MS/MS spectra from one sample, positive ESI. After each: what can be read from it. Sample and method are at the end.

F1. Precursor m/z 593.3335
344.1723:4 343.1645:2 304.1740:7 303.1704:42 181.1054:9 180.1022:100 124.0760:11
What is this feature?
Tentatively Urobilinogen, CCC1=C(C)C(Cc2[nH]c(Cc3[nH]c(CC4NC(=O)C(C)=C4CC)c(C)c3CCC(=O)O)c(CCC(=O)O)c2C)NC1=O (C33H44N4O6, [M+H]+). Class: Tetrapyrroles and derivatives. Confidence 0.65. tR 264 s.
Chance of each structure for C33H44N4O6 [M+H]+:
Urobilinogen, CCC1=C(C)C(Cc2[nH]c(Cc3[nH]c(CC4NC(=O)C(C)=C4CC)c(C)c3CCC(=O)O)c(CCC(=O)O)c2C)NC1=O (65%)
CCC1=C(C)C(Cc2[nH]c(Cc3[nH]c(CC4NC(=O)C(CC)=C4C)c(C)c3CCC(=O)O)c(CCC(=O)O)c2C)NC1=O (6%)
something else (29%)
Peaks:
303.1704: C17H23N2O3+
180.1022: C10H14NO2+
124.0760: C7H10NO+

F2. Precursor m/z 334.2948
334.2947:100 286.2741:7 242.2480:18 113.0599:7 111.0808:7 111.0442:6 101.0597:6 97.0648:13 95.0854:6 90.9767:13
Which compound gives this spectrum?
Ion formula probably C18H40NO4+. This scan alone may not settle the call. Confidence 0.84. tR 257 s.
Chance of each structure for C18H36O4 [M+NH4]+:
9,10-Dihydroxystearic acid, CCCCCCCCC(O)C(O)CCCCCCCC(=O)O (10%)
something else (90%)
Peaks:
334.2947: C18H40NO4+ (precursor)
286.2741: C17H36NO2+
242.2480: C15H32NO+
113.0599: C6H9O2+
111.0808: C7H11O+
111.0442: C6H7O2+
101.0597: C5H9O2+
97.0648: C6H9O+
95.0854: C7H11+

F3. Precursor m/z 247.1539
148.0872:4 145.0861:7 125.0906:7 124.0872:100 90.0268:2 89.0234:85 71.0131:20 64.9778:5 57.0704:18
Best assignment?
Ion formula C12H23O5+; adduct and structure open. Class: Hydroxy acids and derivatives. Confidence 0.99. tR 269 s.
Peaks:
145.0861: C7H13O3+
89.0234: C3H5O3+
71.0131: C3H3O2+
57.0704: C4H9+

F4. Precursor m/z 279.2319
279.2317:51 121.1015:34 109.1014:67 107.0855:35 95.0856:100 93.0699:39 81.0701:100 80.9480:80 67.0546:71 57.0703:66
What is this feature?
Tentatively the lipid FA 18:2;O (C18H32O3, [M+H-H2O]+). Confidence 0.54. tR 271 s.
Peaks:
279.2317: C18H31O2+ (precursor)
121.1015: C9H13+
109.1014: C8H13+
107.0855: C8H11+
95.0856: C7H11+
93.0699: C7H9+
81.0701: C6H9+
67.0546: C5H7+
57.0703: C4H9+

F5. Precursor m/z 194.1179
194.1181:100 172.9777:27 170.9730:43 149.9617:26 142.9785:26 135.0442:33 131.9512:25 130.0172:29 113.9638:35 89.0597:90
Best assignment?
Ion formula probably C11H16NO2+. This scan alone may not settle the call. Much of the strong signal is not assigned to this ion. tR 273 s.

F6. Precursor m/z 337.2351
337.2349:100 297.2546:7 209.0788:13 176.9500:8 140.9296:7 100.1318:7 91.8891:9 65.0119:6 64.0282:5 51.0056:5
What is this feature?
Tentatively Dibutyl sebacate, CCCCOC(=O)CCCCCCCCC(=O)OCCCC (C18H34O4, [M+Na]+). tR 284 s.

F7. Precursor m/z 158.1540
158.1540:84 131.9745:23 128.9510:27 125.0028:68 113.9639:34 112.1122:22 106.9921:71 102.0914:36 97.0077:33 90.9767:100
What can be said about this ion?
Ion formula C9H20NO+; adduct and structure open. Much of the strong signal is not assigned to this ion. tR 283 s.

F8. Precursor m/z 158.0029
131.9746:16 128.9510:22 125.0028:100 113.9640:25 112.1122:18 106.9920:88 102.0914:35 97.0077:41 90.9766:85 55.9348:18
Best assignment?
No formula scored well. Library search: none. tR 262 s.

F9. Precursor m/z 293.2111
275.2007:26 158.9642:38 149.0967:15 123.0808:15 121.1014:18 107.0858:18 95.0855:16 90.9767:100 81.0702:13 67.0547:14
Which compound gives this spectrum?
Ion formula C18H29O3+; adduct and structure open. Confidence 1.00. tR 271 s.
Peaks:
275.2007: C18H27O2+
149.0967: C10H13O+
123.0808: C8H11O+
121.1014: C9H13+
107.0858: C8H11+
95.0855: C7H11+
81.0702: C6H9+
67.0547: C5H7+

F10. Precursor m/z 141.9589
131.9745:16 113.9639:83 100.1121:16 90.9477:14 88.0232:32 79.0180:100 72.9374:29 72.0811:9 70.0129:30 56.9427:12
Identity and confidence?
Probably not a sample metabolite as such: iron adduct ion, FeC3H4NO2+. Confidence 0.97. tR 287 s.

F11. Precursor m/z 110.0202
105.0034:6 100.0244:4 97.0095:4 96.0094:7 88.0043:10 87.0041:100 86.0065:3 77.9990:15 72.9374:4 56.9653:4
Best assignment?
Probably not a sample metabolite as such: magnesium adduct ion, MgC2H4N3O+. This scan alone may not settle the call. Confidence 0.89. tR 261 s.

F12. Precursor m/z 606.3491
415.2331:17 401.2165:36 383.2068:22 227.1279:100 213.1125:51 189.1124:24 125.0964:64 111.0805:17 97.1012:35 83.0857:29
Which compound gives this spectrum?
Ion formula probably C29H52NO12+. tR 278 s.
Peaks:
415.2331: C21H35O8+
401.2165: C20H33O8+
383.2068: C20H31O7+
227.1279: C12H19O4+
213.1125: C11H17O4+
189.1124: C9H17O4+
125.0964: C8H13O+
111.0805: C7H11O+
97.1012: C7H13+
83.0857: C6H11+

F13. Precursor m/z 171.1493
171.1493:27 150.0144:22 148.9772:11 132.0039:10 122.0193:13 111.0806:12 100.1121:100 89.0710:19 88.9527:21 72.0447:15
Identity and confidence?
C9H19N2O+; most likely C9H18N2O as [M+H]+. No structure assigned. Confidence 0.84. tR 258 s.
Peaks:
171.1493: C9H19N2O+ (precursor)
111.0806: C7H11O+
100.1121: C6H14N+
89.0710: C3H9N2O+
72.0447: C3H6NO+

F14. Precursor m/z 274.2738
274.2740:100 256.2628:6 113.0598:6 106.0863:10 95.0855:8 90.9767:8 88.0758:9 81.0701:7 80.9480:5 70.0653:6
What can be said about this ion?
Ion formula C16H36NO2+; adduct and structure open. tR 275 s.

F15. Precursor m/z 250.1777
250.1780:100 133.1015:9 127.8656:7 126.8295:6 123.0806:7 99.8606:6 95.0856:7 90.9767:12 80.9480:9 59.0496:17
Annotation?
Ion formula C13H25NNaO2+; adduct and structure open. This ion alone may not settle the call. tR 264 s.

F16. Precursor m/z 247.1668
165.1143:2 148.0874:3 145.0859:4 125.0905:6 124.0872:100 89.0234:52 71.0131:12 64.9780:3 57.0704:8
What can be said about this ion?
Ion formula C14H24NaO2+; adduct and structure open. This ion alone may not settle the call. tR 271 s.

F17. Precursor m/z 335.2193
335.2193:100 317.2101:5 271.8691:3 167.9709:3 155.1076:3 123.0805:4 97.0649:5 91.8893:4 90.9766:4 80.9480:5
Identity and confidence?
Ion formula probably C18H32NaO4+. tR 270 s.

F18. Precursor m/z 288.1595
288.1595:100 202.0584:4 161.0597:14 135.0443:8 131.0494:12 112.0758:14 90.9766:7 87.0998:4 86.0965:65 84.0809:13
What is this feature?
[M+H]+ of C17H21NO3; a weak lead is Piperanine, O=C(C=CCCc1ccc2c(c1)OCO2)N1CCCCC1 or something close to it. Class: Benzodioxoles. Confidence 0.62. tR 277 s.
Peaks:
288.1595: C17H22NO3+ (precursor)
161.0597: C10H9O2+
135.0443: C8H7O2+
131.0494: C9H7O+
112.0758: C6H10NO+
86.0965: C5H12N+
84.0809: C5H10N+

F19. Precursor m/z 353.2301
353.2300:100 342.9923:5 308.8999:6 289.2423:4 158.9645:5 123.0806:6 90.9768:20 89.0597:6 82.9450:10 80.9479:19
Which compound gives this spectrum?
Ion formula probably C18H34NaO5+. This scan alone may not settle the call. tR 265 s.

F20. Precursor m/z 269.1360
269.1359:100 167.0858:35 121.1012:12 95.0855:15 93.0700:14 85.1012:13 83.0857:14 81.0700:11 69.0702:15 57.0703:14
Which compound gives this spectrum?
Ion formula C12H22NaO5+; adduct and structure open. This ion alone may not settle the call. Confidence 0.97. tR 268 s.
Peaks:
269.1359: C12H22NaO5+ (precursor)
121.1012: C9H13+
95.0855: C7H11+
93.0700: C7H9+
85.1012: C6H13+
83.0857: C6H11+
81.0700: C6H9+
69.0702: C5H9+
57.0703: C4H9+

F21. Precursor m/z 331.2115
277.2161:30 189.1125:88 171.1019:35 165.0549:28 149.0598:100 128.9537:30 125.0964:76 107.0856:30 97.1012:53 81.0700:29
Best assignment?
C17H31O6+; most likely C17H30O6 as [M+H]+. No structure assigned. Confidence 0.70. tR 264 s.
Peaks:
189.1125: C9H17O4+
171.1019: C9H15O3+
165.0549: C9H9O3+
149.0598: C9H9O2+
125.0964: C8H13O+
107.0856: C8H11+
97.1012: C7H13+
81.0700: C6H9+

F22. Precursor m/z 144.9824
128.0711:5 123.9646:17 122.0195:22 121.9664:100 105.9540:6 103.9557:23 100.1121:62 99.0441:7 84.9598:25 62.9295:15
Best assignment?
Likely inorganic or metal-containing ion. This scan alone may not settle the call. Confidence 0.78. tR 274 s.

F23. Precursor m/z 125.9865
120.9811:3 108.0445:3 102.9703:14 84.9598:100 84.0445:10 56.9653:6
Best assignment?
Probably not a sample metabolite as such: calcium adduct ion, CaC3H4NO2+. Confidence 0.65. tR 274 s.

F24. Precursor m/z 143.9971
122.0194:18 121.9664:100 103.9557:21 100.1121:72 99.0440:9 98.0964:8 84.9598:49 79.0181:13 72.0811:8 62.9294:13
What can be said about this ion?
By mass alone: 79.0181 C5H3O+. No formula scored well. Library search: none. tR 275 s.

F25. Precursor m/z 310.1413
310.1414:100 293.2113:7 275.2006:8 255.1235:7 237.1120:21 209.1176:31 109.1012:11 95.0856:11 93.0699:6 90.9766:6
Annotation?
Ion formula probably C17H21NNaO3+. Confidence 0.57. tR 277 s.
Chance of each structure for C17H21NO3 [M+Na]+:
3-cyclohexyl-3-(3-oxo-1H-isoindol-2-yl)propanoic acid, O=C(O)CC(C1CCCCC1)N1Cc2ccccc2C1=O (10%)
3-[5-(4-methoxyphenyl)-1-propylpyrrol-2-yl]propanoic acid, CCCn1c(CCC(=O)O)ccc1-c1ccc(OC)cc1 (5%)
something else (85%)
Peaks:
310.1414: C17H21NNaO3+ (precursor)
255.1235: C14H18NNaO2+•
237.1120: C14H16NNaO+•
209.1176: C12H17O3+
109.1012: C8H13+
95.0856: C7H11+
93.0699: C7H9+

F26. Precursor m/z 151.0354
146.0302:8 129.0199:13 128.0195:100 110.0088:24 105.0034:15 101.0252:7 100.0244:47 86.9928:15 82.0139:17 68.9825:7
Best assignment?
Probably not a sample metabolite as such: magnesium adduct ion, MgC5H7N2O2+. Confidence 0.79. tR 286 s.

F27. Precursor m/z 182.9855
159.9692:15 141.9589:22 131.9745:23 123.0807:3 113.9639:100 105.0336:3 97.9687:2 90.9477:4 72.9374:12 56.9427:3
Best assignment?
Likely inorganic or metal-containing ion. Confidence 0.80. tR 282 s.

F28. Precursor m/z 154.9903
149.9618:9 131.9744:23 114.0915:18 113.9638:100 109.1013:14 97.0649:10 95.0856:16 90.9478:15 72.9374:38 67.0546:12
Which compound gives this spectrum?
Probably not a sample metabolite as such: iron adduct ion, FeC4H7N2O+. Confidence 0.96. tR 267 s.

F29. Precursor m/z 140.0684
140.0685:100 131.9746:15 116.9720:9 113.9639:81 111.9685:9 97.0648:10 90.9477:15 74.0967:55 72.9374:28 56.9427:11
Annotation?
No formula scored well. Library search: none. tR 269 s.

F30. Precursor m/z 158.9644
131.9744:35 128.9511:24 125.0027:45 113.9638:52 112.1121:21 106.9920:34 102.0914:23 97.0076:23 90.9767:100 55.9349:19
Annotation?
No formula scored well. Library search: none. tR 274 s.

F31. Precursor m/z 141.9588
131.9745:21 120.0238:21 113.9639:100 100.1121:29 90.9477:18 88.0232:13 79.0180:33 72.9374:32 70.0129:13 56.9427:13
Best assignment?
Probably not a sample metabolite as such: iron adduct ion, FeC3H4NO2+. Confidence 0.97. tR 253 s.

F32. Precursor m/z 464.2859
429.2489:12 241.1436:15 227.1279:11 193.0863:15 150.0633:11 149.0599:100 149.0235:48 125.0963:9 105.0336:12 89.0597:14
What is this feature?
Ion formula probably C22H42NO9+. tR 255 s.
Peaks:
429.2489: C22H37O8+
241.1436: C13H21O4+
227.1279: C12H19O4+
193.0863: C11H13O3+
149.0599: C9H9O2+
149.0235: C8H5O3+
125.0963: C8H13O+
105.0336: C7H5O+
89.0597: C4H9O2+

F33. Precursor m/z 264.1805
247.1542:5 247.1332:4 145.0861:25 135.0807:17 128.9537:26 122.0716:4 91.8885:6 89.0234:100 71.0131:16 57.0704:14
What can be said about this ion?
[M+NH4]+ of C12H22O5, probably dibutyl (s)-malate, CCCCOC(=O)CC(O)C(=O)OCCCC. Confidence 0.70. tR 269 s.
Chance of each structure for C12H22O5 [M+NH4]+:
dibutyl (s)-malate, CCCCOC(=O)CC(O)C(=O)OCCCC (70%)
something else (30%)
Peaks:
247.1542: C12H23O5+
145.0861: C7H13O3+
135.0807: C9H11O+
89.0234: C3H5O3+
71.0131: C3H3O2+
57.0704: C4H9+

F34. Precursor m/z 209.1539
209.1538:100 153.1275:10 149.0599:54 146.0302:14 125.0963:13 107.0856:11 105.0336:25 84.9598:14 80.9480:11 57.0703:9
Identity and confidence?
Ion formula probably C13H21O2+. Confidence 0.67. tR 281 s.
Peaks:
209.1538: C13H21O2+ (precursor)
153.1275: C10H17O+
125.0963: C8H13O+
107.0856: C8H11+
105.0336: C7H5O+
57.0703: C4H9+

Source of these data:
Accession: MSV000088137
